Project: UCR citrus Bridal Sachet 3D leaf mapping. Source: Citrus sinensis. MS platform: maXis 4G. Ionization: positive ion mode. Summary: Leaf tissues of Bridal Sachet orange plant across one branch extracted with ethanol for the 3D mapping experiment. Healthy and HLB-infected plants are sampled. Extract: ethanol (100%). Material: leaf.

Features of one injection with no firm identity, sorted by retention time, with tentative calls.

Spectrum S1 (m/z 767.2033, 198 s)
	81.033 -> 0.123 = C5H5O+
	85.028 -> 0.068 = C4H5O2+
	97.028 -> 0.081 = C5H5O2+
	99.045 -> 0.086
	121.098 -> 0.076
	127.039 -> 0.424 = C6H7O3+
	145.049 -> 0.209 = C6H9O4+
	187.059 -> 0.070 = C8H11O5+
	191.173 -> 0.057
	244.093 -> 0.059
	271.083 -> 0.081 = C12H15O7+
	289.082 -> 0.080
	317.064 -> 1.000 = C16H13O7+
	318.063 -> 0.177
	359.077 -> 0.102
	415.121 -> 0.057 = C18H23O11+
	539.226 -> 0.059 = C30H35O9+
	765.365 -> 0.059
Identity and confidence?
Best ion formula, uncertain: C34H39O20+. (p = 0.60)

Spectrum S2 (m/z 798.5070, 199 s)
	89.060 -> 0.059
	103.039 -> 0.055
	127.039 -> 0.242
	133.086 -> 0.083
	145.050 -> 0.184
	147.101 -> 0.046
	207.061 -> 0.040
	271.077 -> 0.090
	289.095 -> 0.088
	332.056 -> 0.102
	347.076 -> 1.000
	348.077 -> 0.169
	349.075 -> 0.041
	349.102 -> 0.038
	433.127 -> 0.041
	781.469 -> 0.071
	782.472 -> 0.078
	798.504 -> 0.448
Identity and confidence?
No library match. Formula: undetermined. By mass alone: 103.039 C4H7O3+, 89.060 C4H9O2+.

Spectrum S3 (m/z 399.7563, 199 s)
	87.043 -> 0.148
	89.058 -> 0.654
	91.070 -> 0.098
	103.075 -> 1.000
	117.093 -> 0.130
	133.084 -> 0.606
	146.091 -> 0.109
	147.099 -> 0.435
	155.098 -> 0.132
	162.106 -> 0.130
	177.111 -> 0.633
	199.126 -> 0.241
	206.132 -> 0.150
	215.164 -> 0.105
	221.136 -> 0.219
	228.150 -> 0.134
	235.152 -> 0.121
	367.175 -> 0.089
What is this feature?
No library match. Formula: undetermined. By mass alone: 146.091 C5H12N3O2+, 89.058 C4H9O2+, 87.043 C4H7O2+.

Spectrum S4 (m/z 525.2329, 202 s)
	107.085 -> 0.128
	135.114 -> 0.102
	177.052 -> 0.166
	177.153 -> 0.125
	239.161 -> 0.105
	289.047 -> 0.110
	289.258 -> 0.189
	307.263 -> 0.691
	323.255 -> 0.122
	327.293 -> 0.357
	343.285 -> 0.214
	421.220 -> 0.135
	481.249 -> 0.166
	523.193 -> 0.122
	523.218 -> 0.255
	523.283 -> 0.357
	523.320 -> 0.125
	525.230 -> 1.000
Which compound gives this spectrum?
Best ion formula, uncertain: C24H38NaO11+. This scan alone may not settle the call.

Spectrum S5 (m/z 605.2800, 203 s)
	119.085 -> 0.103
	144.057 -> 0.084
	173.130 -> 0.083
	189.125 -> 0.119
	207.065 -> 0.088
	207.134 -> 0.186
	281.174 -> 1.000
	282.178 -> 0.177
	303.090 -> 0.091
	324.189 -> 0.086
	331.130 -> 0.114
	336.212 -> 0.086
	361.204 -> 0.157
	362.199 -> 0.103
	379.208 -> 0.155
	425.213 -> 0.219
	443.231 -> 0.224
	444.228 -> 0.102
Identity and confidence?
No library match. Formula: undetermined. Precursor loses C6H12O6 to 425.213, C12H20O10 to 281.174.

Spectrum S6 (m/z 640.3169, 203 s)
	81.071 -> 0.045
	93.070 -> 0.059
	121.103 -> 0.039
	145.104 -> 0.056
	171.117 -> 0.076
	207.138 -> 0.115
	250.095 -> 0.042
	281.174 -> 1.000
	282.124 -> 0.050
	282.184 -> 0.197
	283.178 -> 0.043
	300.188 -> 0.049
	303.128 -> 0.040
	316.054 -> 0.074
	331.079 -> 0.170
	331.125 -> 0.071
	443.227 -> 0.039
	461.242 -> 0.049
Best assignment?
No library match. Formula: undetermined. By mass alone: 171.117 C13H15+, 93.070 C7H9+.

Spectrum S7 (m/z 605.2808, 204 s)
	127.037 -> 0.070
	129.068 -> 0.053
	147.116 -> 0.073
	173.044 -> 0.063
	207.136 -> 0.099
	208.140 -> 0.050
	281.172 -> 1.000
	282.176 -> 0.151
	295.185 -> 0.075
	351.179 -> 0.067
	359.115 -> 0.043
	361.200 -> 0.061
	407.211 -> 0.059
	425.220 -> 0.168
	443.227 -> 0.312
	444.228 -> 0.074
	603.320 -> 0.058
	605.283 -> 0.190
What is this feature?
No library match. Formula: undetermined. Precursor loses C6H10O5 to 443.227, C6H12O6 to 425.220, C12H20O10 to 281.172. By mass alone: 147.116 C11H15+.

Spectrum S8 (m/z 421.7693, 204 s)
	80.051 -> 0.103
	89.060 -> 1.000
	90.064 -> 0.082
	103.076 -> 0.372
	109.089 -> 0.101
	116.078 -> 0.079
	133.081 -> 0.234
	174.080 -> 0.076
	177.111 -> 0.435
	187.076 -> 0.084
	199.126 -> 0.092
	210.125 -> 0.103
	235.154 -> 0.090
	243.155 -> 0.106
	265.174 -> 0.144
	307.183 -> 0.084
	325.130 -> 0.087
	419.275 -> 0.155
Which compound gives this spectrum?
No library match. Formula: undetermined. By mass alone: 103.076 C5H11O2+, 89.060 C4H9O2+.

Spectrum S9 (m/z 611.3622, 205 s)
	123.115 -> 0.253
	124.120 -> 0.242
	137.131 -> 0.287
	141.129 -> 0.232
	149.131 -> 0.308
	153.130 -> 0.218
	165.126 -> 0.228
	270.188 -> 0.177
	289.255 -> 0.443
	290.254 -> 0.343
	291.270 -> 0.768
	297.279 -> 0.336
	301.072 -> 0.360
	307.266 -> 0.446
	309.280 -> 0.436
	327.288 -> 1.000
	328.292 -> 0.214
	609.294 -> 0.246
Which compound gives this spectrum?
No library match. Formula: undetermined.

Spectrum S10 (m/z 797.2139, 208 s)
	85.027 -> 0.050 = C4H5O2+
	97.029 -> 0.046 = C5H5O2+
	103.038 -> 0.054 = C4H7O3+
	125.060 -> 0.052 = C7H9O2+
	127.038 -> 0.126 = C6H7O3+
	145.050 -> 0.105 = C6H9O4+
	207.069 -> 0.045
	225.097 -> 0.039
	271.082 -> 0.179 = C12H15O7+
	289.092 -> 0.109 = C12H17O8+
	290.079 -> 0.040
	321.080 -> 0.041 = C12H17O10+
	332.055 -> 0.156
	347.076 -> 1.000 = C17H15O8+
	348.076 -> 0.232
	420.078 -> 0.041
	434.199 -> 0.040
	795.416 -> 0.043
Which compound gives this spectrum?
Ion C35H41O21+, likely [M+H]+ of C35H40O21; structure open. (p = 0.84)

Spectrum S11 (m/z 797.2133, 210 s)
	85.028 -> 0.122 = C4H5O2+
	89.057 -> 0.176
	121.101 -> 0.110 = C9H13+
	127.038 -> 0.292 = C6H7O3+
	177.053 -> 0.207 = C10H9O3+
	215.107 -> 0.154 = C14H15O2+
	253.076 -> 0.122
	289.089 -> 0.179 = C12H17O8+
	332.053 -> 0.151
	347.075 -> 1.000 = C17H15O8+
	348.078 -> 0.132
	395.168 -> 0.122 = C20H27O8+
	450.192 -> 0.144
	495.126 -> 0.122 = C26H23O10+
	543.239 -> 0.113
	698.505 -> 0.119
	795.321 -> 0.132
	797.207 -> 0.135 = precursor
What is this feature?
Best ion formula, uncertain: C35H41O21+. (p = 0.61)

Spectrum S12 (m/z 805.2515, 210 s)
	85.027 -> 0.107 = C4H5O2+
	125.059 -> 0.178 = C7H9O2+
	135.039 -> 0.133
	149.061 -> 0.365 = C9H9O2+
	153.018 -> 0.271 = C7H5O4+
	153.053 -> 0.390 = C8H9O3+
	179.032 -> 0.505 = C9H7O4+
	187.119 -> 0.103
	195.062 -> 0.500
	263.054 -> 0.100 = C13H11O6+
	281.067 -> 0.105 = C13H13O7+
	495.127 -> 0.187 = C26H23O10+
	497.142 -> 1.000 = C26H25O10+
	498.151 -> 0.514
	521.149 -> 0.192 = C21H29O15+
	539.160 -> 0.115 = C21H31O16+
	607.179 -> 0.103
	657.179 -> 0.100 = C32H33O15+
Identity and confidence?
Best ion formula, uncertain: C38H45O19+. (p = 0.51)

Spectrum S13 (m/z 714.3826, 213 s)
	127.041 -> 0.073
	135.112 -> 0.075 = C5H15N2O2+
	136.072 -> 0.090
	169.129 -> 0.224
	197.128 -> 0.161 = C10H17N2O2+
	199.105 -> 0.082 = C4H15N4O5+
	233.127 -> 0.086 = C13H17N2O2+
	238.108 -> 0.078
	320.162 -> 0.076
	360.197 -> 0.094
	365.248 -> 0.088
	375.171 -> 0.101
	417.221 -> 0.090
	518.251 -> 0.090
	696.367 -> 0.111 = C35H50N7O8+ loss of H2O
	711.403 -> 0.101
	712.427 -> 0.084
	714.380 -> 1.000 = precursor
What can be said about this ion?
Ion C35H52N7O9+, likely [M+H]+ of C35H51N7O9; structure open. Likely class: Carboxylic acids and derivatives. This scan alone may not settle the call. (p = 0.92).
Possible structures for C35H51N7O9 [M+H]+ (probability): 19% CC(C)C1NC(=O)C2CCCN2C(=O)C(C(C)C)NC(=O)C2CCCN2C(=O)C(C(C)O)NC(=O)CNC(=O)C(Cc2ccc(O)cc2)NC1=O (in silico); 81% something else

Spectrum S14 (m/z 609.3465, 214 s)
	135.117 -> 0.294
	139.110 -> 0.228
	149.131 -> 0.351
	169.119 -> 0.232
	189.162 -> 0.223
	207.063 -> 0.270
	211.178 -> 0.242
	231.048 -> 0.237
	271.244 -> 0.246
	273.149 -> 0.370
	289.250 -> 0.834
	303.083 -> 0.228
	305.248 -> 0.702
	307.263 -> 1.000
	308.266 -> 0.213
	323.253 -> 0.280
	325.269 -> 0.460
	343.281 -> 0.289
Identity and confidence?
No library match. Formula: undetermined. By mass alone: 135.117 C10H15+.

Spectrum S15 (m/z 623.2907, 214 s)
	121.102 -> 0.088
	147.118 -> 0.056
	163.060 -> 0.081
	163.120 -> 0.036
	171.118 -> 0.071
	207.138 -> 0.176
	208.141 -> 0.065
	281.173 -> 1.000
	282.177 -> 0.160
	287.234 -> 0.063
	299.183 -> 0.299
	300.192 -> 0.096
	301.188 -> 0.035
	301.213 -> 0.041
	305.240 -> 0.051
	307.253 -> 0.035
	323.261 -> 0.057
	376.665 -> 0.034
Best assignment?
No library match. Formula: undetermined. Precursor loses C12H20O10 to 299.183. By mass alone: 121.102 C9H13+.

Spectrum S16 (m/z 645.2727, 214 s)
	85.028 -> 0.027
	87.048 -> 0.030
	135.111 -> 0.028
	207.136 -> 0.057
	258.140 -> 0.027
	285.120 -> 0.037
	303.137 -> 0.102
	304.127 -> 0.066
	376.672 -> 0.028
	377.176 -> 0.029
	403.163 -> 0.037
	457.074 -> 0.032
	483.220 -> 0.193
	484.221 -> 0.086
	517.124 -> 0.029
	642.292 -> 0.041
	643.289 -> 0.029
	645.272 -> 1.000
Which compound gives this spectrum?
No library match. Formula: undetermined. Precursor loses C6H10O5 to 483.220. By mass alone: 135.111 C5H15N2O2+.

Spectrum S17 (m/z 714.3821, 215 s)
	169.135 -> 0.166
	197.129 -> 0.100 = C10H17N2O2+
	198.132 -> 0.024
	221.090 -> 0.026 = C11H13N2O3+
	294.181 -> 0.041
	304.125 -> 0.026
	360.190 -> 0.034
	375.168 -> 0.025
	417.216 -> 0.029 = C26H29N2O3+
	472.245 -> 0.023
	500.256 -> 0.027
	518.263 -> 0.044
	519.263 -> 0.034
	686.392 -> 0.024
	687.383 -> 0.027
	696.372 -> 0.090 = C35H50N7O8+ loss of H2O
	698.371 -> 0.023
	714.380 -> 1.000 = precursor
What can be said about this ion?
Ion C35H52N7O9+, likely [M+H]+ of C35H51N7O9; structure open. Likely class: Carboxylic acids and derivatives. (p = 0.95).
Possible structures for C35H51N7O9 [M+H]+ (probability): 21% CC(C)C1NC(=O)C2CCCN2C(=O)C(C(C)C)NC(=O)C2CCCN2C(=O)C(C(C)O)NC(=O)CNC(=O)C(Cc2ccc(O)cc2)NC1=O (in silico); 79% something else

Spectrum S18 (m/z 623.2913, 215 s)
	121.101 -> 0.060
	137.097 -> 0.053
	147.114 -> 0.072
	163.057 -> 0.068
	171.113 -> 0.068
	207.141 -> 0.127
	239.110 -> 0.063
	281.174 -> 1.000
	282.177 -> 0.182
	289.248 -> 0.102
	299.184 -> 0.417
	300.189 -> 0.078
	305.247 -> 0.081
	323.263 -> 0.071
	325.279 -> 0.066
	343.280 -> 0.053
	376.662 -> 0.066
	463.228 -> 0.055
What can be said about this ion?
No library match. Formula: undetermined. Precursor loses C12H20O10 to 299.184. By mass alone: 137.097 C9H13O+, 121.101 C9H13+.

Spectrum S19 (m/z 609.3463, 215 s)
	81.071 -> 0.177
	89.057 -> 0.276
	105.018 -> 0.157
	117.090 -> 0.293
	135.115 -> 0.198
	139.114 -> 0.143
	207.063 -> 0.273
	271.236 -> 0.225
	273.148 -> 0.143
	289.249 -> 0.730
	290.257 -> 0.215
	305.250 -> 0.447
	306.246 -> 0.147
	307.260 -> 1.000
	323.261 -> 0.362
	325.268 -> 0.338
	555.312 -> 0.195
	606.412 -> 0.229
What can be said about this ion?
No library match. Formula: undetermined. Precursor loses 3 H2O to 555.312. By mass alone: 81.071 C6H9+.

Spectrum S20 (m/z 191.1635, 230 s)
	77.058 -> 0.113 = C3H9O2+
	115.112 -> 1.000 = C7H15O+ loss of C3H8O2
	153.062 -> 0.038
	167.055 -> 0.067
	168.987 -> 0.032
	169.055 -> 0.080
	191.164 -> 0.327 = precursor
Annotation?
Best ion formula, uncertain: C10H23O3+. (p = 0.81)

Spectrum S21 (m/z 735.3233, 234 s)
	294.121 -> 0.057
	376.145 -> 0.102
	383.674 -> 0.091
	384.178 -> 0.032
	636.293 -> 0.036
	650.296 -> 0.024
	686.347 -> 0.034
	707.323 -> 0.073 = C36H44N8NaO6+ loss of CO
	708.323 -> 0.033
	709.332 -> 0.025
	714.340 -> 0.087
	715.338 -> 0.072
	731.334 -> 0.033
	731.402 -> 0.054
	732.353 -> 0.030
	732.415 -> 0.032
	732.809 -> 0.043
	735.324 -> 1.000 = precursor
Which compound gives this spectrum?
[M+Na]+ of C37H44N8O7; a weak lead is Citrusin II, CC1NC(=O)C2CCCN2C(=O)CNC(=O)CNC(=O)C(Cc2c[nH]c3ccccc23)NC(=O)C(Cc2ccccc2)NC(=O)C2CCCN2C1=O or something close to it. This scan alone may not settle the call. (p = 0.51)

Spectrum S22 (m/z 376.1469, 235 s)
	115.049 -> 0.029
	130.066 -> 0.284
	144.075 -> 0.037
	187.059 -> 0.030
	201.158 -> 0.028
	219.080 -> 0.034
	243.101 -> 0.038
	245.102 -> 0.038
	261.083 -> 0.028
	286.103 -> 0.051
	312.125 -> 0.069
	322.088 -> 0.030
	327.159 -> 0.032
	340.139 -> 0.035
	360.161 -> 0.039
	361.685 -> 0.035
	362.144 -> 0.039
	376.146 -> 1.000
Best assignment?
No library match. Formula: undetermined. By mass alone: 130.066 C9H8N+, 115.049 C4H7N2O2+.

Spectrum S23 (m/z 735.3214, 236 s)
	129.056 -> 0.017
	159.089 -> 0.018 = C8H12N2Na+
	282.159 -> 0.016
	289.100 -> 0.019
	376.144 -> 0.096
	376.665 -> 0.018
	383.670 -> 0.022
	522.252 -> 0.019
	560.261 -> 0.027
	636.294 -> 0.033
	650.312 -> 0.026 = C36H40N7O5+ loss of CH4NNaO2
	707.324 -> 0.065 = C36H44N8NaO6+ loss of CO
	708.336 -> 0.038
	714.347 -> 0.043
	715.345 -> 0.028
	732.333 -> 0.038
	732.817 -> 0.049
	735.323 -> 1.000 = precursor
Which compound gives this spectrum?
[M+Na]+ of C37H44N8O7; a weak lead is Citrusin II, CC1NC(=O)C2CCCN2C(=O)CNC(=O)CNC(=O)C(Cc2c[nH]c3ccccc23)NC(=O)C(Cc2ccccc2)NC(=O)C2CCCN2C1=O or something close to it. This scan alone may not settle the call. (p = 0.51)

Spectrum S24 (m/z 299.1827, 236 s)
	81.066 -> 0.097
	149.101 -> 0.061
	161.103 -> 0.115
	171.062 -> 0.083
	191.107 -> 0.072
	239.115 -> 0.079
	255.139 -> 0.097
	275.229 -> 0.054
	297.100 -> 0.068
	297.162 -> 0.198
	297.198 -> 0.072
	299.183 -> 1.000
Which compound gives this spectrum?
Best ion formula, uncertain: C16H27O5+. This scan alone may not settle the call.

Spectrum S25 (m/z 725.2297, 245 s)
	85.031 -> 0.041
	115.038 -> 0.035
	127.039 -> 0.039
	133.102 -> 0.035
	303.048 -> 0.046 = C15H11O7+
	311.140 -> 0.035
	349.253 -> 0.058 = C25H33O+
	389.089 -> 0.143 = C12H21O14+
	390.090 -> 0.079
	404.112 -> 0.079
	419.079 -> 0.081 = C16H19O13+
	419.135 -> 1.000
	420.136 -> 0.382
	421.140 -> 0.042
	431.225 -> 0.041 = C21H35O9+
	479.693 -> 0.037
	723.400 -> 0.059
	725.233 -> 0.260 = precursor
What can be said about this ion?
Ion C33H41O18+, likely [M+H]+ of C33H40O18; structure open. Likely class: Flavonoids. (p = 0.85)
